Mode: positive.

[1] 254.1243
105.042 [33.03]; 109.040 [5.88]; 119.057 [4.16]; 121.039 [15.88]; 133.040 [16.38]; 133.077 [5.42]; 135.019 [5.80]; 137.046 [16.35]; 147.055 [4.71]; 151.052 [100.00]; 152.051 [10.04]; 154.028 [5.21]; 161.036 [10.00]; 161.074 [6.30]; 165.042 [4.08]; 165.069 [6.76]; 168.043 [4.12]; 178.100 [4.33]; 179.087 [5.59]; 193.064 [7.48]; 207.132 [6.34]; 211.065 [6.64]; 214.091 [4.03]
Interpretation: Fragments with one fitting formula: 137.046 C5H5N4O+, 109.040 C5H5N2O+. Formula: undetermined. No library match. Elutes at 18 s.

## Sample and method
Species: Moorena bouillonii
Instrument: impact HD
Sample: shrimp association: shrimp; material: cyanobacterial biomass; extract: dichloromethane-methanol (2:1); setting: Saipan; latitude and longitude as deposited: 15.16 N, 145.76 E
Study: Moorena bouillonii extracts
Repository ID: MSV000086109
